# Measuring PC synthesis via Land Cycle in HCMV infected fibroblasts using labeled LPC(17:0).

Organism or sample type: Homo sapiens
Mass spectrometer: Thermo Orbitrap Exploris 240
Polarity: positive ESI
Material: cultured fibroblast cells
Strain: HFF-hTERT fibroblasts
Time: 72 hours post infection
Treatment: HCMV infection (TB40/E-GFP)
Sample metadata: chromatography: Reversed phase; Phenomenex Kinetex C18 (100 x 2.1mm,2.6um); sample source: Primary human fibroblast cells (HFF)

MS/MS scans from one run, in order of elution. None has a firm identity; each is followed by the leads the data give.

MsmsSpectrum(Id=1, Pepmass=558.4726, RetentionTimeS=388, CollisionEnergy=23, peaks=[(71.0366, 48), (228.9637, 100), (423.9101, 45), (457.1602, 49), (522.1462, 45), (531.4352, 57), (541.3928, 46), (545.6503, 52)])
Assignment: The ion is C32H64NO6+. A better scan would help confirm this. Some main peaks are unassigned, so the spectrum may be mixed.

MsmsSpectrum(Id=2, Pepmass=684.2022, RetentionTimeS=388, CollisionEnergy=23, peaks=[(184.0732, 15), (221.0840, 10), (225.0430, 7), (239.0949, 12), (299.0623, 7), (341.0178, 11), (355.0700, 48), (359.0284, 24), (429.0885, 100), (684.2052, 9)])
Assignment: Likely siloxane background ion.

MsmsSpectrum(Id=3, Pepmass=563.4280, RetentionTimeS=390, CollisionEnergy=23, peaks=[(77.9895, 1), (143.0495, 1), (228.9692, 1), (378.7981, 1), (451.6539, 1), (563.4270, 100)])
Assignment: Ion formula probably C32H60NaO6+. This ion alone may not settle the call.

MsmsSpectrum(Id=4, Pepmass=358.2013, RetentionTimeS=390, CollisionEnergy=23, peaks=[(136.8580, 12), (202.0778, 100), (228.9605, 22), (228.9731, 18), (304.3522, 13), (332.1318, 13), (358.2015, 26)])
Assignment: The ion is C21H28NO4+. A better scan would help confirm this.

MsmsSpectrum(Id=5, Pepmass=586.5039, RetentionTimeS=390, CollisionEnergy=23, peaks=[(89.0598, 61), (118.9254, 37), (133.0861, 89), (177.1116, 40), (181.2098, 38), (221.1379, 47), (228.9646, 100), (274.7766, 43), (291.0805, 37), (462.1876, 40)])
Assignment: The ion is C34H68NO6+. A better scan would help confirm this.

MsmsSpectrum(Id=6, Pepmass=413.2662, RetentionTimeS=391, CollisionEnergy=23, peaks=[(104.8855, 1), (130.1498, 1), (152.0910, 1), (189.0153, 1, "C8H6NaO4+"), (228.9622, 1), (301.1407, 8, "C16H22NaO4+ loss of C8H16"), (413.2656, 100, "precursor")])
Assignment: [M+Na]+ of C24H38O4; a weak lead is Dioctyl Phthalate, CCCCCCCCOC(=O)c1ccccc1C(=O)OCCCCCCCC or something close to it. Likely class: Benzene and substituted derivatives.
Possible structures for C24H38O4 [M+Na]+ (probability): Dioctyl Phthalate, CCCCCCCCOC(=O)c1ccccc1C(=O)OCCCCCCCC (53%) | Diisooctyl phthalate, CC(C)CCCCCOC(=O)c1ccccc1C(=O)OCCCCCC(C)C (20%) | other (27%)

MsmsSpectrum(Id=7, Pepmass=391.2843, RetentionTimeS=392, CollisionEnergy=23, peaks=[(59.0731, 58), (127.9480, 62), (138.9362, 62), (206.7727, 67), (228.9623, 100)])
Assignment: The ion is C24H39O4+. This ion alone may not settle the call. Some main peaks are unassigned, so the spectrum may be mixed.

MsmsSpectrum(Id=8, Pepmass=675.5430, RetentionTimeS=392, CollisionEnergy=23, peaks=[(184.0733, 100, "C5H15NO4P+"), (675.5449, 5, "precursor")])
Assignment: C37H76N2O6P+; most likely C37H75N2O6P as [M+H]+. No structure assigned. Likely class: Sphingolipids.

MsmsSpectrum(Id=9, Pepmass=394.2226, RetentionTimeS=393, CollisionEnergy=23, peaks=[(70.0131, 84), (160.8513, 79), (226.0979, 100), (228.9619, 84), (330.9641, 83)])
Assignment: Ion formula probably C21H32NO6+. A better scan would help confirm this.

MsmsSpectrum(Id=10, Pepmass=397.3312, RetentionTimeS=394, CollisionEnergy=23, peaks=[(57.0699, 8, "C4H9+"), (71.0855, 4, "C5H11+"), (81.0699, 9, "C6H9+"), (85.1011, 2, "C6H13+"), (95.0855, 4, "C7H11+"), (99.0805, 3, "C6H11O+"), (109.1011, 2, "C8H13+"), (127.1117, 14, "C8H15O+"), (155.1430, 9, "C10H19O+"), (397.3310, 100, "precursor")])
Assignment: The ion is C24H45O4+. Likely class: Fatty Acyls.
Possible structures for C24H46O5 [M+H-H2O]+ (probability): [2-(hydroxymethyl)-2-(octanoyloxymethyl)butyl] decanoate, CCCCCCCCCC(=O)OCC(CC)(CO)COC(=O)CCCCCCC (18%) | other (82%)

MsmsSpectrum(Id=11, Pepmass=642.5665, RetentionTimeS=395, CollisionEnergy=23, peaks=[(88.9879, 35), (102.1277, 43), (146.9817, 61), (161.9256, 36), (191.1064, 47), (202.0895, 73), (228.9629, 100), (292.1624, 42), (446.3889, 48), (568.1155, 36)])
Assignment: Ion formula probably C38H76NO6+. A better scan would help confirm this. Some main peaks are unassigned, so the spectrum may be mixed.

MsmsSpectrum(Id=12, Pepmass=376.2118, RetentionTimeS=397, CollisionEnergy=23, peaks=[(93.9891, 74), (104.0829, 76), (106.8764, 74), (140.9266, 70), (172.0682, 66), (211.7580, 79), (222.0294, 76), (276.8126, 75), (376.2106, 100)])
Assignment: Ion formula probably C21H30NO5+. This ion alone may not settle the call. Some main peaks are unassigned, so the spectrum may be mixed.

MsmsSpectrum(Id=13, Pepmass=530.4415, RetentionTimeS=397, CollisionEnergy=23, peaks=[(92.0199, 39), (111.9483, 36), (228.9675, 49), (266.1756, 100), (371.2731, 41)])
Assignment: Ion formula probably C30H60NO6+. Some main peaks are unassigned, so the spectrum may be mixed.

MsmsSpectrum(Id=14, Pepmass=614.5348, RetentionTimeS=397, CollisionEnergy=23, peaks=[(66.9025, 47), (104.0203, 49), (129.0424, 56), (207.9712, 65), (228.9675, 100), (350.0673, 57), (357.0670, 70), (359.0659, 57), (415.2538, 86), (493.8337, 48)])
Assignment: The ion is C36H72NO6+. A better scan would help confirm this. Some main peaks are unassigned, so the spectrum may be mixed.

MsmsSpectrum(Id=15, Pepmass=369.2997, RetentionTimeS=398, CollisionEnergy=23, peaks=[(57.0699, 13, "C4H9+"), (67.0542, 1), (71.0856, 1, "C5H11+"), (81.0699, 7, "C6H9+"), (99.0804, 4, "C6H11O+"), (109.1011, 3, "C8H13+"), (127.1117, 25, "C8H15O+"), (155.1432, 1, "C10H19O+"), (225.1858, 1), (369.2997, 100, "precursor")])
Assignment: Ion formula probably C22H41O4+.

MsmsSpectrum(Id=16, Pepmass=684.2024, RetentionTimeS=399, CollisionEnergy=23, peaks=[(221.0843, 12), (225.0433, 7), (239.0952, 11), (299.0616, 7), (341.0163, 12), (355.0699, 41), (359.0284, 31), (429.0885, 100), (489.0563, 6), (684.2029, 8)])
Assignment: Likely siloxane background ion.

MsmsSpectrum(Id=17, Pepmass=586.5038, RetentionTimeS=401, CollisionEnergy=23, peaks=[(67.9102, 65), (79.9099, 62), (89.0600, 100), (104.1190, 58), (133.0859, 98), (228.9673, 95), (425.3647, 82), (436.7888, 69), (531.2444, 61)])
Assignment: Ion formula probably C34H68NO6+.

MsmsSpectrum(Id=18, Pepmass=397.3311, RetentionTimeS=404, CollisionEnergy=23, peaks=[(57.0699, 8, "C4H9+"), (71.0855, 3, "C5H11+"), (81.0699, 9, "C6H9+"), (85.1012, 2, "C6H13+"), (95.0855, 2, "C7H11+"), (99.0805, 3, "C6H11O+"), (109.1011, 2, "C8H13+"), (127.1117, 13, "C8H15O+"), (155.1431, 10, "C10H19O+"), (397.3310, 100, "precursor")])
Assignment: The ion is C24H45O4+. Likely class: Fatty Acyls.
Possible structures for C24H46O5 [M+H-H2O]+ (probability): [2-(hydroxymethyl)-2-(octanoyloxymethyl)butyl] decanoate, CCCCCCCCCC(=O)OCC(CC)(CO)COC(=O)CCCCCCC (18%) | other (82%)

MsmsSpectrum(Id=19, Pepmass=716.5217, RetentionTimeS=404, CollisionEnergy=23, peaks=[(184.0733, 100, "C5H15NO4P+"), (185.0767, 2), (716.5200, 20, "precursor")])
Assignment: C39H75NO8P+; most likely C39H74NO8P as [M+H]+. No structure assigned. Likely class: Glycerophospholipids.

MsmsSpectrum(Id=20, Pepmass=678.5061, RetentionTimeS=407, CollisionEnergy=23, peaks=[(184.0732, 100, "C5H15NO4P+"), (678.5051, 20, "precursor")])
Assignment: C36H73NO8P+; most likely C36H72NO8P as [M+H]+. No structure assigned. Likely class: Glycerophospholipids. A better scan would help confirm this.

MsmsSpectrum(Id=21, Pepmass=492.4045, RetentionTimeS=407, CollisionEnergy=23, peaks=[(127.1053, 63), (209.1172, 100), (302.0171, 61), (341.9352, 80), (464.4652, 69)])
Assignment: Ion formula probably C30H54NO4+. Some main peaks are unassigned, so the spectrum may be mixed.

MsmsSpectrum(Id=22, Pepmass=780.5531, RetentionTimeS=408, CollisionEnergy=23, peaks=[(184.0732, 100, "C5H15NO4P+"), (780.5529, 20, "precursor")])
Assignment: C44H79NO8P+; most likely C44H78NO8P as [M+H]+. No structure assigned. Likely class: Glycerophospholipids. A better scan would help confirm this.

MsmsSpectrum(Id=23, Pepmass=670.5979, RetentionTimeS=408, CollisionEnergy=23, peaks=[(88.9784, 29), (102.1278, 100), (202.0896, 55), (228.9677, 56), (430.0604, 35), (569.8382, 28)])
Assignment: Ion formula probably C40H80NO6+. A better scan would help confirm this. Some main peaks are unassigned, so the spectrum may be mixed.

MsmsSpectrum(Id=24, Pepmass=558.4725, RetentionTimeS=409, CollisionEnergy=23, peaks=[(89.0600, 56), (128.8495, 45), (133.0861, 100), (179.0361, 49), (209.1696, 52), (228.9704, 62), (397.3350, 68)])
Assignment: Ion formula probably C32H64NO6+. A better scan would help confirm this.

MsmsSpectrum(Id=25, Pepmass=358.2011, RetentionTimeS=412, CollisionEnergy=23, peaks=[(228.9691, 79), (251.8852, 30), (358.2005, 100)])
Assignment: Likely siloxane background ion. A better scan would help confirm this.

MsmsSpectrum(Id=26, Pepmass=740.5204, RetentionTimeS=413, CollisionEnergy=23, peaks=[(184.0732, 100, "C5H15NO4P+")])
Assignment: Ion formula probably C41H75NO8P+.

MsmsSpectrum(Id=27, Pepmass=530.4413, RetentionTimeS=414, CollisionEnergy=23, peaks=[(87.9993, 5), (228.9661, 7), (234.1488, 13, "C14H20NO2+"), (266.1750, 100, "C15H24NO3+"), (269.9350, 6), (348.8326, 5), (369.2993, 11, "C22H41O4+ loss of C8H19NO2"), (498.3929, 9)])
Assignment: Ion formula probably C30H60NO6+.

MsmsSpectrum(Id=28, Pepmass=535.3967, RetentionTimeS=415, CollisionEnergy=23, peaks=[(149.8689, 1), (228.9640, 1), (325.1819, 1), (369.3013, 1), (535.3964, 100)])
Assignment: Ion formula probably C30H56NaO6+. This ion alone may not settle the call.

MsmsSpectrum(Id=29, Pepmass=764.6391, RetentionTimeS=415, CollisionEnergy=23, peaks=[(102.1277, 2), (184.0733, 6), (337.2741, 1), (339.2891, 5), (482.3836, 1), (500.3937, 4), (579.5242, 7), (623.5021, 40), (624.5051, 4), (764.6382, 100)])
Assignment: Ion formula probably C46H86NO7+. The call may need more than this one scan.

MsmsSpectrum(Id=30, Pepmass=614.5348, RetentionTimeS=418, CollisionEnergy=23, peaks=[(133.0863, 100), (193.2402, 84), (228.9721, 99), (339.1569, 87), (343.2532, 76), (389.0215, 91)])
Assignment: Ion formula probably C36H72NO6+. Some main peaks are unassigned, so the spectrum may be mixed.

MsmsSpectrum(Id=31, Pepmass=780.5526, RetentionTimeS=419, CollisionEnergy=23, peaks=[(184.0732, 100, "C5H15NO4P+"), (780.5521, 20, "precursor")])
Assignment: C44H79NO8P+; most likely C44H78NO8P as [M+H]+. No structure assigned. Likely class: Glycerophospholipids. A better scan would help confirm this.

MsmsSpectrum(Id=32, Pepmass=413.2661, RetentionTimeS=420, CollisionEnergy=23, peaks=[(51.9586, 1), (72.9176, 1), (85.8789, 1), (104.8457, 1), (171.0053, 1), (171.0433, 1, "C11H7O2+"), (228.9612, 2), (301.1405, 11, "C16H22NaO4+ loss of C8H16"), (413.2661, 100, "precursor")])
Assignment: [M+Na]+ of C24H38O4; a weak lead is Dioctyl Phthalate, CCCCCCCCOC(=O)c1ccccc1C(=O)OCCCCCCCC or something close to it. Likely class: Benzene and substituted derivatives.
Possible structures for C24H38O4 [M+Na]+ (probability): Dioctyl Phthalate, CCCCCCCCOC(=O)c1ccccc1C(=O)OCCCCCCCC (53%) | Diisooctyl phthalate, CC(C)CCCCCOC(=O)c1ccccc1C(=O)OCCCCCC(C)C (7%) | Di-n-2-propylpentylphthalate, CCCC(CCC)COC(=O)c1ccccc1C(=O)OCC(CCC)CCC (3%) | other (37%)

MsmsSpectrum(Id=33, Pepmass=770.5684, RetentionTimeS=429, CollisionEnergy=23, peaks=[(86.0964, 3), (162.9557, 7), (184.0732, 100, "C5H15NO4P+"), (711.4347, 26), (770.5685, 15, "precursor")])
Assignment: Ion formula probably C43H81NO8P+.

MsmsSpectrum(Id=34, Pepmass=730.5374, RetentionTimeS=430, CollisionEnergy=23, peaks=[(184.0732, 100, "C5H15NO4P+"), (730.5358, 20, "precursor")])
Assignment: C40H77NO8P+; most likely C40H76NO8P as [M+H]+. No structure assigned. Likely class: Glycerophospholipids. A better scan would help confirm this.
